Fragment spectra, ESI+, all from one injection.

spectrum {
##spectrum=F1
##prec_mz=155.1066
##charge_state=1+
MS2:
- 55.055 = 88 [C4H7+ loss of C5H8O2]
- 56.965 = 70
- 67.055 = 516 [C5H7+ loss of C4H8O2]
- 69.070 = 76 [C5H9+ loss of C4H6O2]
- 71.049 = 178 [C4H7O+ loss of C5H8O]
- 71.086 = 78 [C5H11+ loss of C4H4O2]
- 72.937 = 536
- 79.055 = 75 [C6H7+ loss of C3H8O2]
- 81.070 = 387 [C6H9+ loss of C3H6O2]
- 83.049 = 89 [C5H7O+ loss of C4H8O]
- 85.029 = 105 [C4H5O2+ loss of C5H10]
- 85.065 = 91 [C5H9O+ loss of C4H6O]
- 90.948 = 195
- 93.070 = 158 [C7H9+ loss of C2H6O2]
- 95.049 = 437 [C6H7O+ loss of C3H8O]
- 95.086 = 480 [C7H11+ loss of C2H4O2]
- 97.065 = 515 [C6H9O+ loss of C3H6O]
- 99.044 = 353 [C5H7O2+ loss of C4H8]
- 109.065 = 335 [C7H9O+ loss of C2H6O]
- 109.101 = 270 [C8H13+ loss of CH2O2]
- 111.044 = 293 [C6H7O2+ loss of C3H8]
- 111.081 = 81 [C7H11O+ loss of C2H4O]
- 113.964 = 999
- 127.075 = 135 [C7H11O2+ loss of C2H4]
- 131.974 = 522
- 137.060 = 186
- 137.096 = 168 [C9H13O+ loss of H2O]
- 155.107 = 587 [C9H15O2+ (precursor)]
}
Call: Ion formula C9H15O2+; adduct and structure open. Estimated probability 1.00. tR 79 s.

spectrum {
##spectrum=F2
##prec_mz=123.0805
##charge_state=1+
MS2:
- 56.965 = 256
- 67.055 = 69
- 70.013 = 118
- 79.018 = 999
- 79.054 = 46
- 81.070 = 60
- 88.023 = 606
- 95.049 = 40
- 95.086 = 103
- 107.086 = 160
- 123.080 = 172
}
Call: Likely formula C8H10O ([M+H]+, ion C8H11O+). tR 80 s.

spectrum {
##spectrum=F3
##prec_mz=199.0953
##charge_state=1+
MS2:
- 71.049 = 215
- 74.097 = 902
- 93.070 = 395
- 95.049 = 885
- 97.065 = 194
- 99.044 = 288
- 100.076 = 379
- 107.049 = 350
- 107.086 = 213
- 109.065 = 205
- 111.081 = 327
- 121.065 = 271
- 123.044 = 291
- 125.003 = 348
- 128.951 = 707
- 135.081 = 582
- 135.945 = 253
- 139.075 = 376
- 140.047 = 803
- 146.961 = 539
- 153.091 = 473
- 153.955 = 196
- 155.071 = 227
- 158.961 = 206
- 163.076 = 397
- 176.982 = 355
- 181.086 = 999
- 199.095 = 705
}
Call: Mass differences fit C2H4O2 to 139.075. Fragments with one fitting formula: 155.071 C8H11O3+, 135.081 C9H11O+, 123.044 C7H7O2+, 121.065 C8H9O+, 111.081 C7H11O+, 107.086 C8H11+, 107.049 C7H7O+, 99.044 C5H7O2+, 97.065 C6H9O+, 95.049 C6H7O+, 93.070 C7H9+, 71.049 C4H7O+. Formula: undetermined. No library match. tR 76 s.

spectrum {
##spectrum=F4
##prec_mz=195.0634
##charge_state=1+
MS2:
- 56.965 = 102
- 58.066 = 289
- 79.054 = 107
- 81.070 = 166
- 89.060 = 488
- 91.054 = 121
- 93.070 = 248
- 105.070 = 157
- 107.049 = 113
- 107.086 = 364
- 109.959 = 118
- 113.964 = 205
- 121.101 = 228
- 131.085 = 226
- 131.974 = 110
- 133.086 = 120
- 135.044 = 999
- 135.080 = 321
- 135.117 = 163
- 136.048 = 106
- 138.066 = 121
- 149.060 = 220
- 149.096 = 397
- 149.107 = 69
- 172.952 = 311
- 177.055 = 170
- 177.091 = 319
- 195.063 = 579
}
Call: Tentative composition C8H12NaO4+. A better scan would help confirm this. tR 72 s.

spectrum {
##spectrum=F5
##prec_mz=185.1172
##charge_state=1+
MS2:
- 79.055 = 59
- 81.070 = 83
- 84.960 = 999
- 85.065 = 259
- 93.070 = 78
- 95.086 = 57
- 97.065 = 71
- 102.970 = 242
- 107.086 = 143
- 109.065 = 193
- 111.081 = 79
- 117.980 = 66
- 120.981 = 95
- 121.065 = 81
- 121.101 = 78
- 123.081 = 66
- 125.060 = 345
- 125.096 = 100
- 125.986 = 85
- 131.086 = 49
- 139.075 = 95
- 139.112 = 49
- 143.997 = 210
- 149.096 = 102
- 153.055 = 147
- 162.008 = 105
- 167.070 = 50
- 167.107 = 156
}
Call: Likely formula C10H16O3 ([M+H]+, ion C10H17O3+). Much of the strong signal is not assigned to this ion. tR 64 s.

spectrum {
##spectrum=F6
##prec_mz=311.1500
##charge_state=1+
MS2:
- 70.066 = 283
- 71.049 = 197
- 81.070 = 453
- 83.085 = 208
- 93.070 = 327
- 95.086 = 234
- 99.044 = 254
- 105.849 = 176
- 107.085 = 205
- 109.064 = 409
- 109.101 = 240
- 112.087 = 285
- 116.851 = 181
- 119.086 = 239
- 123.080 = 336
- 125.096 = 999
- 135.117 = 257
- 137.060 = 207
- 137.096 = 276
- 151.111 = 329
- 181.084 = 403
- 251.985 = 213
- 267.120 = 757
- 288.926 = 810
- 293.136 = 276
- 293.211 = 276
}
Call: Fragments with one fitting formula: 137.096 C9H13O+, 135.117 C10H15+, 119.086 C9H11+, 112.087 C5H10N3+, 109.101 C8H13+, 107.085 C8H11+, 95.086 C7H11+, 93.070 C7H9+, 83.085 C6H11+, 81.070 C6H9+, 71.049 C4H7O+, 70.066 C4H8N+. Commonly read as 70.066 (proline immonium), though other structures fit. Formula: undetermined. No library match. tR 79 s.

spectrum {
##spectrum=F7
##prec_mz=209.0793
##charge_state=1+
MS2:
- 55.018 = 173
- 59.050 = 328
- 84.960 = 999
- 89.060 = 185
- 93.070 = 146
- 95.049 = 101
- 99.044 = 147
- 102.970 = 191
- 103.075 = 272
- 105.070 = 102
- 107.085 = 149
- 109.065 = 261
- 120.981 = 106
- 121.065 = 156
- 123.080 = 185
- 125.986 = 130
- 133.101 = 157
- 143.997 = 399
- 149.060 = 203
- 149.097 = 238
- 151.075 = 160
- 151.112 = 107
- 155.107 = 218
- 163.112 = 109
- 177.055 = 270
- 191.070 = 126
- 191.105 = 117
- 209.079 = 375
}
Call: Tentative composition C9H14NaO4+. Another ion of the same compound would help confirm this. tR 81 s.

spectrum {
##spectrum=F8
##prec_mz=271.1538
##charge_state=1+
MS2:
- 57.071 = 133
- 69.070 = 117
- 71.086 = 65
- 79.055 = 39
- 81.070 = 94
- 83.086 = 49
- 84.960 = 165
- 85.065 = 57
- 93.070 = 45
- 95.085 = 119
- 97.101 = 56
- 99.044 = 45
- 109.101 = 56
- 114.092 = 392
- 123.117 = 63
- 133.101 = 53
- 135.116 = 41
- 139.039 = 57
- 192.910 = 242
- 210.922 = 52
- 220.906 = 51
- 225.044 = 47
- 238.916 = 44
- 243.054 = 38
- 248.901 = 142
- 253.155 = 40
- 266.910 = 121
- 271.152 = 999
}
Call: Mass differences fit C6H10O5 to 109.101. Fragments with one fitting formula: 139.039 C7H7O3+, 135.116 C10H15+, 123.117 C9H15+, 114.092 C6H12NO+, 109.101 C8H13+, 99.044 C5H7O2+, 97.101 C7H13+, 95.085 C7H11+, 93.070 C7H9+, 85.065 C5H9O+, 83.086 C6H11+, 81.070 C6H9+, 71.086 C5H11+, 69.070 C5H9+, 57.071 C4H9+. Formula: undetermined. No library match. tR 70 s.

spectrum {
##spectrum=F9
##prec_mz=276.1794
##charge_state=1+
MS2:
- 59.050 = 604 [C3H7O+]
- 70.065 = 598 [C4H8N+]
- 84.960 = 927
- 90.074 = 598
- 95.049 = 907 [C6H7O+ loss of C7H19NO4]
- 95.085 = 567 [C7H11+ loss of C6H15NO5]
- 99.044 = 887 [C5H7O2+ loss of C8H19NO3]
- 99.080 = 700 [C6H11O+ loss of C7H15NO4]
- 109.064 = 507 [C7H9O+ loss of C6H17NO4]
- 109.101 = 582 [C8H13+ loss of C5H13NO5]
- 130.086 = 884 [C6H12NO2+ loss of C7H14O3]
- 161.060 = 999
- 179.147 = 473
- 189.020 = 717
- 235.095 = 672
- 241.107 = 637
- 261.816 = 522
}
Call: Tentative composition C13H26NO5+. A better scan would help confirm this. Estimated probability 0.77. tR 69 s.

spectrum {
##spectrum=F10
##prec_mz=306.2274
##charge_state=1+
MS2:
- 57.951 = 98
- 71.049 = 131 [C4H7O+]
- 83.049 = 176 [C5H7O+]
- 83.085 = 122 [C6H11+]
- 84.960 = 107
- 95.049 = 159 [C6H7O+]
- 99.044 = 591 [C5H7O2+]
- 101.060 = 122 [C5H9O2+]
- 107.085 = 183 [C8H11+ loss of C7H21NO5]
- 113.060 = 133 [C6H9O2+ loss of C9H23NO3]
- 119.086 = 249 [C9H11+ loss of C6H21NO5]
- 123.081 = 174
- 125.096 = 203
- 127.076 = 118 [C7H11O2+ loss of C8H21NO3]
- 135.080 = 130 [C9H11O+ loss of C6H21NO4]
- 137.060 = 226 [C8H9O2+ loss of C7H23NO3]
- 143.107 = 274 [C8H15O2+ loss of C7H17NO3]
- 147.025 = 118
- 147.116 = 156
- 149.097 = 730 [C10H13O+ loss of C5H19NO4]
- 153.091 = 464 [C9H13O2+ loss of C6H19NO3]
- 189.127 = 132 [C13H17O+ loss of C2H15NO4]
- 191.071 = 256
- 207.138 = 968 [C13H19O2+ loss of C2H13NO3]
- 225.149 = 999 [C13H21O3+ loss of C2H11NO2]
- 241.076 = 131
}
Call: Likely formula C15H28O5 ([M+NH4]+, ion C15H32NO5+). A better scan would help confirm this. Estimated probability 0.81. tR 87 s.

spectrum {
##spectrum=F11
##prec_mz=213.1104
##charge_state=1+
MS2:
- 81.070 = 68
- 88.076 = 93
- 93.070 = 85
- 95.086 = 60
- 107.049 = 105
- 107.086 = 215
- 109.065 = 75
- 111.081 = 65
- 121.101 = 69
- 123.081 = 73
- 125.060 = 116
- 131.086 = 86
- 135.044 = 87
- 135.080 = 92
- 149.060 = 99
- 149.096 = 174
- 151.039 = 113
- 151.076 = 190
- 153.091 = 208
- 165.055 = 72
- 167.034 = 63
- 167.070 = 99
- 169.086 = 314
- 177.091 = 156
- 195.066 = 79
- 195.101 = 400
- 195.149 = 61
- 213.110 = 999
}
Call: Tentative composition C9H18NaO4+. This spectrum alone may not be enough to confirm it. tR 78 s.

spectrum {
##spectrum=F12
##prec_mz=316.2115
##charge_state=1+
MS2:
- 85.065 = 72 [C5H9O+]
- 87.044 = 113 [C4H7O2+]
- 99.044 = 59 [C5H7O2+]
- 102.091 = 298 [C5H12NO+]
- 115.039 = 60 [C5H7O3+]
- 123.117 = 102 [C9H15+ loss of C7H15NO5]
- 159.066 = 209 [C7H11O4+ loss of C9H19NO]
- 165.055 = 102 [C9H9O3+ loss of C7H21NO2]
- 176.092 = 197 [C7H14NO4+ loss of C9H16O]
- 216.123 = 789 [C10H18NO4+ loss of C6H12O]
- 316.212 = 999 [C16H30NO5+ (precursor)]
}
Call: Tentatively COC(=O)CCC(=O)OCCN1C(C)(C)CC(O)CC1(C)C (C16H29NO5, [M+H]+). Estimated probability 0.64. tR 84 s.
Structure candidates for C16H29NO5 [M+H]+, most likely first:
COC(=O)CCC(=O)OCCN1C(C)(C)CC(O)CC1(C)C: 0.64
C=C(CC(=O)OC)OOCCN1C(C)(C)CC(O)CC1(C)C: 0.06
COC(=O)CCC(=O)OCCN1C(C)(C)CCC(O)C1(C)C: 0.03
not listed: 0.27

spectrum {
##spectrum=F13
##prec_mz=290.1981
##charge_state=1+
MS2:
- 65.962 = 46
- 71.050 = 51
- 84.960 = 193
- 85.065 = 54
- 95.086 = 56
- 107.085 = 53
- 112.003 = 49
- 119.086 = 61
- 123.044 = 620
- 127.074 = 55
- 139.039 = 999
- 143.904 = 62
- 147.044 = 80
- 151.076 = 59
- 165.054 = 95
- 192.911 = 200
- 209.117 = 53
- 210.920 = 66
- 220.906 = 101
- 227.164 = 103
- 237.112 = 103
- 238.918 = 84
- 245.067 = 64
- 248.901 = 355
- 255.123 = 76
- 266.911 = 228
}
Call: Fragments with one fitting formula: 95.086 C7H11+, 85.065 C5H9O+, 71.050 C4H7O+. Formula: undetermined. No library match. tR 73 s.

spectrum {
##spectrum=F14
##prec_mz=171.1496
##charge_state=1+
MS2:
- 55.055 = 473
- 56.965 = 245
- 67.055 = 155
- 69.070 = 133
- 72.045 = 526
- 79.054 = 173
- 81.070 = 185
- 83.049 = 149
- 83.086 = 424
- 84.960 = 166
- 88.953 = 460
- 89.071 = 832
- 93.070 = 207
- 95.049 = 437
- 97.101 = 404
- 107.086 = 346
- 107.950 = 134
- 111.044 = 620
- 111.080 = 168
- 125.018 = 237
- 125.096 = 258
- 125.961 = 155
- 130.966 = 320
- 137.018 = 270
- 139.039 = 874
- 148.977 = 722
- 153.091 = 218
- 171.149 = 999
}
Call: Tentative composition C9H19N2O+. A better scan would help confirm this. Much of the strong signal is not assigned to this ion. tR 82 s.

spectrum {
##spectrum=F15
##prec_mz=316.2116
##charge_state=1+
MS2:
- 81.070 = 33 [C6H9+]
- 83.086 = 36 [C6H11+]
- 84.081 = 31 [C5H10N+]
- 87.044 = 52 [C4H7O2+]
- 95.086 = 32 [C7H11+]
- 99.044 = 61 [C5H7O2+]
- 102.091 = 109 [C5H12NO+]
- 115.039 = 41 [C5H7O3+]
- 123.117 = 118 [C9H15+ loss of C7H15NO5]
- 159.065 = 219 [C7H11O4+ loss of C9H19NO]
- 165.054 = 52 [C9H9O3+ loss of C7H21NO2]
- 176.092 = 201 [C7H14NO4+ loss of C9H16O]
- 216.123 = 760 [C10H18NO4+ loss of C6H12O]
- 232.928 = 51
- 316.212 = 999 [C16H30NO5+ (precursor)]
}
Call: Tentatively COC(=O)CCC(=O)OCCN1C(C)(C)CC(O)CC1(C)C (C16H29NO5, [M+H]+). Estimated probability 0.64. tR 73 s.
Structure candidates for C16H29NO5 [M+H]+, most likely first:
COC(=O)CCC(=O)OCCN1C(C)(C)CC(O)CC1(C)C: 0.64
C=C(CC(=O)OC)OOCCN1C(C)(C)CC(O)CC1(C)C: 0.06
COC(=O)CCC(=O)OCCN1C(C)(C)CCC(O)C1(C)C: 0.03
not listed: 0.27

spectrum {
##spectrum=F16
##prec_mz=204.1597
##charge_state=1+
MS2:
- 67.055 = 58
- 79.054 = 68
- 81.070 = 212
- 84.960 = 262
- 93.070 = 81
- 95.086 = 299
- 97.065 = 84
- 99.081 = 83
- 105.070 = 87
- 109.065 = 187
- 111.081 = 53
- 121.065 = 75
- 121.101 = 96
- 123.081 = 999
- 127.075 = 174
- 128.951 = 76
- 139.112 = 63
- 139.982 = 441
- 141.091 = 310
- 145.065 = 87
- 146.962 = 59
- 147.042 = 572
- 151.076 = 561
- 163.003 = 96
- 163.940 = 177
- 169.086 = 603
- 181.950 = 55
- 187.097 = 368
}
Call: Likely formula C10H18O3 ([M+NH4]+, ion C10H22NO3+). Much of the strong signal is not assigned to this ion. tR 85 s.

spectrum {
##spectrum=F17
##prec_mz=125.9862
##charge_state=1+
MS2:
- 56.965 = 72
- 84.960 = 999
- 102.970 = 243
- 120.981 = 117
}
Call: Probably not a sample metabolite as such: calcium adduct ion, CaC3H4NO2+. Estimated probability 0.65. tR 80 s.

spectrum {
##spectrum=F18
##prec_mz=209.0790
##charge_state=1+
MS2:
- 55.018 = 227 [C3H3O+ loss of C6H11NaO3]
- 59.050 = 178 [C3H7O+ loss of C6H7NaO3]
- 71.050 = 129 [C4H7O+ loss of C5H7NaO3]
- 84.960 = 999
- 89.060 = 129 [C4H9O2+ loss of C5H5NaO2]
- 93.070 = 159 [C7H9+ loss of C2H5NaO4]
- 95.049 = 168 [C6H7O+ loss of C3H7NaO3]
- 95.086 = 124 [C7H11+ loss of C2H3NaO4]
- 99.044 = 179 [C5H7O2+ loss of C4H7NaO2]
- 102.971 = 202
- 103.076 = 165 [C5H11O2+ loss of C4H3NaO2]
- 105.070 = 130 [C8H9+ loss of CH5NaO4]
- 107.086 = 176 [C8H11+ loss of CH3NaO4]
- 109.065 = 211 [C7H9O+ loss of C2H5NaO3]
- 121.065 = 150 [C8H9O+ loss of CH5NaO3]
- 121.102 = 166
- 123.081 = 237
- 133.101 = 188
- 143.997 = 318
- 149.060 = 219 [C9H9O2+ loss of H5NaO2]
- 149.096 = 217
- 151.076 = 194 [C9H11O2+ loss of H3NaO2]
- 151.112 = 126
- 163.112 = 126
- 177.055 = 278
- 191.070 = 134
- 191.106 = 108
- 209.079 = 680 [C9H14NaO4+ (precursor)]
}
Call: Tentative composition C9H14NaO4+. Another ion of the same compound would help confirm this. Estimated probability 0.80. tR 71 s.

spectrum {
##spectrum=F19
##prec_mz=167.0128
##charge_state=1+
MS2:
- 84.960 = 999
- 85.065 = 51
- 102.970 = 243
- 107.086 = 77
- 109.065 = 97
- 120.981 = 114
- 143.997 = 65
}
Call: Reads as inorganic or metal-containing ion. Estimated probability 0.80. tR 76 s.

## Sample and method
Species: Homo sapiens
Instrument: Q Exactive
Preparation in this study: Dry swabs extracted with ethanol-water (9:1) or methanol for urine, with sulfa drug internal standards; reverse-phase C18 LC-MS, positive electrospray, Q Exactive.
Clinical group: healthy
Extract: ethanol-water (9:1)
Method: C18 positive ESI, Q Exactive
Material: anal region
Dataset: Amerindians UrbanizationGradient
MassIVE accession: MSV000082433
